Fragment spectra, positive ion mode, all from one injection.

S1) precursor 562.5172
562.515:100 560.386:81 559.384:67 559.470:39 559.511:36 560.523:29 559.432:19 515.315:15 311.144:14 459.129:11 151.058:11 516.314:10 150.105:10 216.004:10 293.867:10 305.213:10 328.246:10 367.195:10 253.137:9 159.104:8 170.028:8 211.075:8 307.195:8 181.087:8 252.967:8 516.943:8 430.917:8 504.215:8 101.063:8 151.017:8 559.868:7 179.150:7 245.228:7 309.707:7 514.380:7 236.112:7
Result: Tentative composition C36H68NO3+. A better scan would help confirm this. Some main peaks are unassigned, so the spectrum may be mixed. RT 10.0 min.

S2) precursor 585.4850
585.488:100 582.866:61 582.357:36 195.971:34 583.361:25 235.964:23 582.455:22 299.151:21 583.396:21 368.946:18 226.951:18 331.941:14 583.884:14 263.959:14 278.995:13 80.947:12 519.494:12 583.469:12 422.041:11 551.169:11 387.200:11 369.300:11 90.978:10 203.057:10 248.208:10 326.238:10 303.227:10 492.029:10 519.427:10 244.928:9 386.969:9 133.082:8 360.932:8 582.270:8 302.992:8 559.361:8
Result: Tentative composition C36H66NaO4+. A better scan would help confirm this. Some main peaks are unassigned, so the spectrum may be mixed. RT 10.1 min.

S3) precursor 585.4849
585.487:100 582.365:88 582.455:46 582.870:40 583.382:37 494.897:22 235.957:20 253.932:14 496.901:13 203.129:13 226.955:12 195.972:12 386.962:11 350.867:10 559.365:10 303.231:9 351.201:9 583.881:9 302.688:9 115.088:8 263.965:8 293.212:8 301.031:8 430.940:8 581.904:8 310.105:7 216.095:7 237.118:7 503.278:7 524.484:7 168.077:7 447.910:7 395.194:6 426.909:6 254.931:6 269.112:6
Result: Ion formula C36H66NaO4+; adduct and structure open. A better scan would help confirm this. Some main peaks are unassigned, so the spectrum may be mixed. RT 10.1 min.

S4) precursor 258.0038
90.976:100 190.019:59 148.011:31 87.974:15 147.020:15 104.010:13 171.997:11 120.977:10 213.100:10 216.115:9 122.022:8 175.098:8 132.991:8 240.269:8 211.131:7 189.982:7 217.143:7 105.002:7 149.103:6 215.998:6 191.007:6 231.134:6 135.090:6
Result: Likely inorganic or metal-containing ion. A better scan would help confirm this. Estimated probability 0.64. RT 10.2 min.

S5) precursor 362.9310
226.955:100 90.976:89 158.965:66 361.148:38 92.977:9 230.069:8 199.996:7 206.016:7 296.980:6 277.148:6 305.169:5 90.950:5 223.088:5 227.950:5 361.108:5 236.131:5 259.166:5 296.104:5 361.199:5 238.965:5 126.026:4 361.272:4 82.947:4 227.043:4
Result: Likely inorganic or metal-containing ion. Estimated probability 0.80. RT 10.2 min.

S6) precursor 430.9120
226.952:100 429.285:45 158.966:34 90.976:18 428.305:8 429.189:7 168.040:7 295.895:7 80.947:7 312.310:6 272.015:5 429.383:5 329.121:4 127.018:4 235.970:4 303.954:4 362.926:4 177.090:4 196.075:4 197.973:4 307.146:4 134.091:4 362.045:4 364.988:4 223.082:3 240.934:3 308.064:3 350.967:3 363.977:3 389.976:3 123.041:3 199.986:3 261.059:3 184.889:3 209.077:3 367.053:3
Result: Likely inorganic or metal-containing ion. A better scan would help confirm this. Estimated probability 0.63. RT 10.2 min.

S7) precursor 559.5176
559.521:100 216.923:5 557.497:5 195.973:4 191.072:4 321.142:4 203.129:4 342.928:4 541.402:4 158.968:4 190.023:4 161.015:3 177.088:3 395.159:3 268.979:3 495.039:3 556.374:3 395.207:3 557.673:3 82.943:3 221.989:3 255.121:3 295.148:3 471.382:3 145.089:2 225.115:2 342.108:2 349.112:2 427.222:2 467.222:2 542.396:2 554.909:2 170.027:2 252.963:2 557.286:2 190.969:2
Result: Tentative composition C34H68N2NaO2+. This ion alone may not settle the call. RT 10.3 min.

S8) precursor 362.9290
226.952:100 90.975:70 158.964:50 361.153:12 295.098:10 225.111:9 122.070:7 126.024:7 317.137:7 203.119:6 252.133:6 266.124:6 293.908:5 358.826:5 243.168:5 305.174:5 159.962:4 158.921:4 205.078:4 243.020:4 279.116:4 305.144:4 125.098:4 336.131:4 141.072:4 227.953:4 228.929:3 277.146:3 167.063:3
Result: Likely inorganic or metal-containing ion. Estimated probability 0.80. RT 10.3 min.

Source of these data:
Sample origin: Homo sapiens
Acquired on: impact
Preparation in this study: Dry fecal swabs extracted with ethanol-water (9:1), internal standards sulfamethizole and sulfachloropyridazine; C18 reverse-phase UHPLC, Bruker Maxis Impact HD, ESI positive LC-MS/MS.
Clinical group: healthy
Time: day 6
Extract: ethanol-water (9:1)
Material: feces
Method: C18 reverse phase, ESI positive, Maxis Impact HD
Project: Malawi Legume Study
